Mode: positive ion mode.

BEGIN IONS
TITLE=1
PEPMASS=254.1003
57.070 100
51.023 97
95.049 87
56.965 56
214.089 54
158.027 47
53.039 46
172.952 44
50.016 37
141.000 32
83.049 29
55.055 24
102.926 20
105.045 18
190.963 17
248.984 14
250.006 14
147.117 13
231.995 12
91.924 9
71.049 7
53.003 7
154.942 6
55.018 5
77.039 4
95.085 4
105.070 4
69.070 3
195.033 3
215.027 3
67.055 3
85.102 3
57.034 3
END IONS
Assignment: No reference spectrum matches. No formula scored well. Fragments with one fitting formula: 105.045 C6H5N2+, 95.049 C6H7O+, 83.049 C5H7O+, 71.049 C4H7O+, 57.070 C4H9+, 55.055 C4H7+, 53.039 C4H5+, 51.023 C4H3+. It comes off at 652 s.

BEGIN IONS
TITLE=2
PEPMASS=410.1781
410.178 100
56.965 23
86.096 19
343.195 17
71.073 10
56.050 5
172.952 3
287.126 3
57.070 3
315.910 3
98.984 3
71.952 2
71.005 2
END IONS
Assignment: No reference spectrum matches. No formula scored well. Fragments with one fitting formula: 86.096 C5H12N+, 57.070 C4H9+, 56.050 C3H6N+. Commonly read as 86.096 (leucine or isoleucine immonium), though other structures fit. It comes off at 652 s.

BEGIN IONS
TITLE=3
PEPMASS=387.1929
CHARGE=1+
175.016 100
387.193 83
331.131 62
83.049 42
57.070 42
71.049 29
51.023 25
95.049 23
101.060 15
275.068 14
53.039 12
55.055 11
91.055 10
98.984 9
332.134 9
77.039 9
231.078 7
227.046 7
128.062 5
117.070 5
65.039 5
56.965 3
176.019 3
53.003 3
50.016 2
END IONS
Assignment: Best ion formula, uncertain: C21H27N2O5+. (p = 0.75). It comes off at 651 s.
Fragment ions: 51.023 C4H3+; 53.039 C4H5+; 55.055 C4H7+; 57.070 C4H9+; 65.039 C5H5+; 71.049 C4H7O+; 77.039 C6H5+; 83.049 C5H7O+; 91.055 C7H7+; 95.049 C6H7O+; 101.060 C5H9O2+; 117.070 C9H9+; 227.046 C12H7N2O3+; 387.193 precursor

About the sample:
Species: Homo sapiens
Acquired on: Q Exactive
Material: plasma
Clinical group: first episode psychosis
Title: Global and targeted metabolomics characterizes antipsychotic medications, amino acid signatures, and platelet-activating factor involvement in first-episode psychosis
